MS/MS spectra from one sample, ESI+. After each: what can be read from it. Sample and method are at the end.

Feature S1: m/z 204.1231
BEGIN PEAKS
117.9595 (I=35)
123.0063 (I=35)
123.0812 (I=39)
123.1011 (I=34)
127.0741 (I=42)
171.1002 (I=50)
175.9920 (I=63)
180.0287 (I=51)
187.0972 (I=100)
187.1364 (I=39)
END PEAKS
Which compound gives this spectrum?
Composition C9H18NO4+; not identified further. Eluted at 2.6 min.

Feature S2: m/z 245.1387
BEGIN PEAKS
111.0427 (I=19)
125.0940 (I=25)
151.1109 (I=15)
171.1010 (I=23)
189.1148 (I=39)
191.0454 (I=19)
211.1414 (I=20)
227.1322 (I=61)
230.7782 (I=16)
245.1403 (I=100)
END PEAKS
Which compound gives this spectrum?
Composition C12H21O5+; not identified further. This scan alone may not settle the call. Some main peaks are unassigned, so the spectrum may be mixed. Eluted at 3.0 min.

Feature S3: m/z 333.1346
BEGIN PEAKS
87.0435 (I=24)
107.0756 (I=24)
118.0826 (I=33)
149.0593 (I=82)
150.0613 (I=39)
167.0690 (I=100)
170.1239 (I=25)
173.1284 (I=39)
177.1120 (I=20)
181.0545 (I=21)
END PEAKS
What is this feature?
The ion at 167.0690 would be the monomer if this is a proton-bound dimer. Fragments with one fitting formula: 87.0435 C4H7O2+. Eluted at 2.3 min.

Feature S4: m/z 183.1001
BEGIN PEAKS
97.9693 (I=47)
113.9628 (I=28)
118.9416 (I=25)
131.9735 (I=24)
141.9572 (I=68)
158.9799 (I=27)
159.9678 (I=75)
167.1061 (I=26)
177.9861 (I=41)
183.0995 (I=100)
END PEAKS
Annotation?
Ion formula probably C10H15O3+. This scan alone may not settle the call. Some main peaks are unassigned, so the spectrum may be mixed. Eluted at 1.8 min.

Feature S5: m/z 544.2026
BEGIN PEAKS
140.0505 (I=4)
155.0709 (I=3)
181.0501 (I=100) [C9H9O4+]
182.0541 (I=10)
185.0812 (I=26) [C9H13O4+]
199.0608 (I=18) [C9H11O5+]
325.0906 (I=8) [C15H17O8+]
343.1034 (I=26) [C15H19O9+]
345.1046 (I=5)
527.1708 (I=4) [C24H31O13+ (loss of NH3)]
END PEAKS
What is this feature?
[M+NH4]+ of C24H30O13; a weak lead is COc1cc(C(=O)OCC2OC(Oc3cc(OC)c(OC)c(OC)c3)C(O)C(O)C2O)cc(OC)c1O or something close to it. Class: Tannins. Eluted at 3.4 min.
Ranked candidates for C24H30O13 [M+NH4]+: 0.38 COc1cc(C(=O)OCC2OC(Oc3cc(OC)c(OC)c(OC)c3)C(O)C(O)C2O)cc(OC)c1O; 0.62 other

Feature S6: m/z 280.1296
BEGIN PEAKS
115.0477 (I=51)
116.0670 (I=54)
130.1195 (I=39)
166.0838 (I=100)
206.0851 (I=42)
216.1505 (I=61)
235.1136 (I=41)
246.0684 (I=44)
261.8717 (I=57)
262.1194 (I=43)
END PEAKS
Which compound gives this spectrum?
Neutral losses: H2O to 262.1194. Eluted at 1.5 min.

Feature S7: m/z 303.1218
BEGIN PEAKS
113.0585 (I=14) [C6H9O2+]
122.0390 (I=15)
137.0591 (I=100) [C8H9O2+]
167.0703 (I=17) [C9H11O3+]
194.1241 (I=17)
215.0692 (I=15) [C13H11O3+ (loss of C4H8O2)]
217.0429 (I=15)
231.1679 (I=16)
239.1084 (I=21) [C16H15O2+ (loss of CH2O2 + H2O)]
287.1739 (I=20)
END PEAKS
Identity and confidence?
Ion formula probably C17H19O5+. Eluted at 2.1 min.

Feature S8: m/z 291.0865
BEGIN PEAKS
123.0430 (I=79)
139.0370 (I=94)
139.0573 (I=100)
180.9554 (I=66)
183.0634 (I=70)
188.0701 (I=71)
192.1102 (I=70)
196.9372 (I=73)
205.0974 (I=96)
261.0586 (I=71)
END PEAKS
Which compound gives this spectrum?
Ion formula probably C15H15O6+. Some main peaks are unassigned, so the spectrum may be mixed. Eluted at 2.0 min.

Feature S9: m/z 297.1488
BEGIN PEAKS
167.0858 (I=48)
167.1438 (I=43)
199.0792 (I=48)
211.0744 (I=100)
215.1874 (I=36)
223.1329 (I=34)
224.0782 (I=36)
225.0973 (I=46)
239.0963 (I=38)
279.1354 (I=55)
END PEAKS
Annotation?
C19H21O3+; most likely C19H20O3 as [M+H]+. No structure assigned. Eluted at 3.5 min.

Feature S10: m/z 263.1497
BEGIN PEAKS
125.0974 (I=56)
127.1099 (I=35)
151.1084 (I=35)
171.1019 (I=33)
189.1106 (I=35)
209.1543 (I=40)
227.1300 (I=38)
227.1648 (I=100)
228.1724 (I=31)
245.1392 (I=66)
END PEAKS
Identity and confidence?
Composition C12H23O6+; not identified further. This scan alone may not settle the call. Some main peaks are unassigned, so the spectrum may be mixed. Eluted at 3.0 min.

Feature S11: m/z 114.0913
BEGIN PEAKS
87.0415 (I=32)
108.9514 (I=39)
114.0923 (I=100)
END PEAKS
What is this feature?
Composition C6H12NO+; not identified further. This scan alone may not settle the call. Eluted at 1.3 min.

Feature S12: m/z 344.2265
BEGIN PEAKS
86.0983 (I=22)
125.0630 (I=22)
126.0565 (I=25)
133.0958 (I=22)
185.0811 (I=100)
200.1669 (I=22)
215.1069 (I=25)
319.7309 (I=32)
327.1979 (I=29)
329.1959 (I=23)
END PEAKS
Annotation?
Composition C14H34NO8+; not identified further. This scan alone may not settle the call. Some main peaks are unassigned, so the spectrum may be mixed. Eluted at 2.3 min.

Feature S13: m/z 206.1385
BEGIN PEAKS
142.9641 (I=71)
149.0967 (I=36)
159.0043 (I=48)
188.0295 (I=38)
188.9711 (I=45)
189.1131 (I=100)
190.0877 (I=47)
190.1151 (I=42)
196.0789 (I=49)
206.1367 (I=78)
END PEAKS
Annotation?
Composition C9H20NO4+; not identified further. This scan alone may not settle the call. Some main peaks are unassigned, so the spectrum may be mixed. Eluted at 3.3 min.

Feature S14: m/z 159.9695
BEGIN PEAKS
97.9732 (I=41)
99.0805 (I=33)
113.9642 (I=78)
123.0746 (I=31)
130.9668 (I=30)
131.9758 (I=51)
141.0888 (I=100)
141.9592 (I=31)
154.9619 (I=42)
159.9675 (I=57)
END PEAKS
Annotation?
Neutral losses: H2O to 141.9592, CH2O2 to 113.9642. Eluted at 1.9 min.

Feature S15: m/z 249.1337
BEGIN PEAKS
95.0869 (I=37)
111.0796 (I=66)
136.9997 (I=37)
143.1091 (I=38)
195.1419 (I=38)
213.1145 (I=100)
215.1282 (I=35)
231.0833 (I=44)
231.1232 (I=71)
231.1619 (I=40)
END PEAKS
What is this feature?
Ion formula probably C11H21O6+. Eluted at 2.7 min.

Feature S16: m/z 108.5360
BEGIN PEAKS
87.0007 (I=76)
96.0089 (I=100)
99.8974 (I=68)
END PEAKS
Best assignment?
Reads as inorganic or metal-containing ion. This scan alone may not settle the call. Eluted at 1.6 min.

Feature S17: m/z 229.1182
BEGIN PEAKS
116.0707 (I=35) [C5H10NO2+]
118.0857 (I=27) [C5H12NO2+]
149.0772 (I=15)
151.0814 (I=13)
155.1128 (I=13)
181.9541 (I=14)
183.1140 (I=70) [C9H15N2O2+ (loss of CH2O2)]
183.1709 (I=12)
210.2007 (I=12)
229.1177 (I=100) [C10H17N2O4+ (precursor)]
END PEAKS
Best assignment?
Ion formula probably C10H17N2O4+. Eluted at 1.8 min.

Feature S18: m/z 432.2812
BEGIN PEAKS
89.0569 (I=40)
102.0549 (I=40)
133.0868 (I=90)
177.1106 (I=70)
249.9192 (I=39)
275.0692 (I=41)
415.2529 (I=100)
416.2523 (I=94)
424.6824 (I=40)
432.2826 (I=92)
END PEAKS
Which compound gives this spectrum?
Composition C18H42NO10+; not identified further. This scan alone may not settle the call. Eluted at 2.6 min.

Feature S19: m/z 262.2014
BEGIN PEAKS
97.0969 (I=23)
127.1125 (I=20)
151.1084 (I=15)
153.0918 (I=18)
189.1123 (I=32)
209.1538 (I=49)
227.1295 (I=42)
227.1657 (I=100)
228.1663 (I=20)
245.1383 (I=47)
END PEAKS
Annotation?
Ion formula probably C13H28NO4+. Some main peaks are unassigned, so the spectrum may be mixed. Eluted at 3.1 min.

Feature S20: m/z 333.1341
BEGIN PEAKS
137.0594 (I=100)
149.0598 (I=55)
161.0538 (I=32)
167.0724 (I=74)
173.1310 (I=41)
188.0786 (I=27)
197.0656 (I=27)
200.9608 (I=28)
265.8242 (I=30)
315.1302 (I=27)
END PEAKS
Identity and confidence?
The ion at 167.0724 would be the monomer if this is a proton-bound dimer. Eluted at 2.3 min.

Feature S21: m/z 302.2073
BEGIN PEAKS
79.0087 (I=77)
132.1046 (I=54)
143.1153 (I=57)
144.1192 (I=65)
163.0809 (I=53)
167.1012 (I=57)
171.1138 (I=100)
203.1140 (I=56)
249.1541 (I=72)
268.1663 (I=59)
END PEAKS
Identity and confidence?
Ion formula probably C14H28N3O4+. This spectrum alone may not be enough to confirm it. Some main peaks are unassigned, so the spectrum may be mixed. Eluted at 2.6 min.

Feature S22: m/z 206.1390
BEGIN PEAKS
89.8873 (I=10)
107.0837 (I=15)
119.0501 (I=12)
125.0967 (I=20) [C8H13O+ (loss of CH7NO3)]
143.1090 (I=11)
171.1008 (I=27) [C9H15O3+ (loss of H2O + NH3)]
179.0990 (I=12)
189.1117 (I=100) [C9H17O4+ (loss of NH3)]
190.1168 (I=18)
206.1423 (I=10)
END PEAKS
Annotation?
Likely Azelaic acid, O=C(O)CCCCCCCC(=O)O (C9H16O4, [M+NH4]+). This scan alone may not settle the call. Eluted at 3.2 min.
Ranked candidates for C9H16O4 [M+NH4]+: 0.84 Azelaic acid, O=C(O)CCCCCCCC(=O)O; 0.16 other

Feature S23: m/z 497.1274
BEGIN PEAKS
151.0351 (I=10)
181.0497 (I=100) [C9H9O4+]
181.0945 (I=11)
182.0540 (I=9)
207.1197 (I=11)
214.8754 (I=10)
279.1260 (I=14)
298.1478 (I=9)
312.1706 (I=10)
343.1020 (I=17) [C15H19O9+]
END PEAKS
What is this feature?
Ion formula probably C22H25O13+. This scan alone may not settle the call. Eluted at 3.0 min.
Ranked candidates for C22H24O13 [M+H]+: 0.09 COc1cc(C(=O)OCC2OC(Oc3ccc(O)c(C(=O)O)c3)C(O)C(O)C2O)cc(OC)c1O; 0.05 COc1cc(C(=O)OCC2OC(Oc3cc(C(=O)O)ccc3O)C(O)C(O)C2O)cc(OC)c1O; 0.86 other

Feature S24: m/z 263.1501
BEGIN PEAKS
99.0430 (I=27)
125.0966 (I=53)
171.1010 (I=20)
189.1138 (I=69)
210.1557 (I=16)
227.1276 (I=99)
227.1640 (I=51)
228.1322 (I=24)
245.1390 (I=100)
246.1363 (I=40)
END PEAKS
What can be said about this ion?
A weak lead: MG 9:1;O2, C12H22O6, [M+H]+. Eluted at 3.1 min.

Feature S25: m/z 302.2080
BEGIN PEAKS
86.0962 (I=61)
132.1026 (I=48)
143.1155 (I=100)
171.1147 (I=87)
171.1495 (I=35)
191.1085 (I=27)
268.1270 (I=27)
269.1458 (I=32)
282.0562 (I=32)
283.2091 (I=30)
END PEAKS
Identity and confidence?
Fragments with one fitting formula: 86.0962 C5H12N+. Commonly read as 86.0962 (leucine or isoleucine immonium), though other structures fit. Eluted at 2.7 min.

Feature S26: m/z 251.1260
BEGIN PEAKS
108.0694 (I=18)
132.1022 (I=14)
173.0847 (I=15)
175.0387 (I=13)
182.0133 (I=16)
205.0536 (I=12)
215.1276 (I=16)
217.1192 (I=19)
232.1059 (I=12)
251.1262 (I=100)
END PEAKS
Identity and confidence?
Ion formula probably C12H20NaO4+. This scan alone may not settle the call. Eluted at 2.4 min.

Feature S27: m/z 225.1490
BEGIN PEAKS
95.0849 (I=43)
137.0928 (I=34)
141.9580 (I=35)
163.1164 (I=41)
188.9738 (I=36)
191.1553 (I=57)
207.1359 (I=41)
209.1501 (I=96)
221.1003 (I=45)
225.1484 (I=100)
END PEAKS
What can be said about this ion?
Ion formula probably C13H21O3+. This scan alone may not settle the call. Some main peaks are unassigned, so the spectrum may be mixed. Eluted at 3.3 min.

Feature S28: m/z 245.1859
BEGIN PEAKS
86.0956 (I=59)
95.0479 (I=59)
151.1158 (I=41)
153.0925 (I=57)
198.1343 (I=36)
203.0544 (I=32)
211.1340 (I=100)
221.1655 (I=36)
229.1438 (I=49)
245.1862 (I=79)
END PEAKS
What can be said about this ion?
Composition C12H25N2O3+; not identified further. This scan alone may not settle the call. Some main peaks are unassigned, so the spectrum may be mixed. Eluted at 2.4 min.

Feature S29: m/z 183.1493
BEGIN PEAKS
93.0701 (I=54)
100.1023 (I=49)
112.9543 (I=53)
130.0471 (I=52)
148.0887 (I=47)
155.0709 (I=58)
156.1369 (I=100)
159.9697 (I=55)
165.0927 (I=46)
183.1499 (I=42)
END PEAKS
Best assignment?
Composition C10H19N2O+; not identified further. This scan alone may not settle the call. Some main peaks are unassigned, so the spectrum may be mixed. Eluted at 3.4 min.

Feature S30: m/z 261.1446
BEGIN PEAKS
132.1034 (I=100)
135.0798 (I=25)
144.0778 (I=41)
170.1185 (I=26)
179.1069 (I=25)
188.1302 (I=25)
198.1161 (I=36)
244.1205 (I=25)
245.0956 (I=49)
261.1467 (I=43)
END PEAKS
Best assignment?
Ion formula probably C11H21N2O5+. Eluted at 1.8 min.

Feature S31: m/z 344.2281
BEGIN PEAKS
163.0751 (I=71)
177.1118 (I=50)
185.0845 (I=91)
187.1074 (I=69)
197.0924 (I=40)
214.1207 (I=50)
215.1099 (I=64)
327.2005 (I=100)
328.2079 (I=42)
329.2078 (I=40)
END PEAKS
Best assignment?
Composition C14H34NO8+; not identified further. This scan alone may not settle the call. Some main peaks are unassigned, so the spectrum may be mixed. Eluted at 2.4 min.

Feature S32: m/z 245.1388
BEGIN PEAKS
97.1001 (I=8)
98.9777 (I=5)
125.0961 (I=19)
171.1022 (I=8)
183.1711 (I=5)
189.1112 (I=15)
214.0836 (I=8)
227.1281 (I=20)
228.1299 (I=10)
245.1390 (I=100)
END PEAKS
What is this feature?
Composition C12H21O5+; not identified further. Eluted at 3.1 min.

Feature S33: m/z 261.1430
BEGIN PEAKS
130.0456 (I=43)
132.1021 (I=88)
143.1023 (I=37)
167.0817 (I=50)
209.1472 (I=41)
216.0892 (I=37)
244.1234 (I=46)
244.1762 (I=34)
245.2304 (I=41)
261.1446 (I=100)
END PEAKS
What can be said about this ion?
Composition C11H21N2O5+; not identified further. This scan alone may not settle the call. Some main peaks are unassigned, so the spectrum may be mixed. Eluted at 1.7 min.

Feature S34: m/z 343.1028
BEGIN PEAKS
97.0293 (I=6) [C5H5O2+]
140.0469 (I=10)
145.0493 (I=7) [C6H9O4+]
163.0754 (I=17) [C10H11O2+]
181.0492 (I=100) [C9H9O4+]
182.0528 (I=14)
185.1186 (I=6)
199.0575 (I=7)
325.0948 (I=22)
343.1026 (I=27) [C15H19O9+ (precursor)]
END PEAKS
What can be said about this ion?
Ion formula probably C15H19O9+. Eluted at 2.9 min.

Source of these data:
Organism or sample type: Homo sapiens
Instrument: maXis
This injection: material: skin swab, Foot; time: week 9; method: C18 positive ESI, maXis Q-TOF; treatment: personal products resumed; clinical group: healthy
Dataset: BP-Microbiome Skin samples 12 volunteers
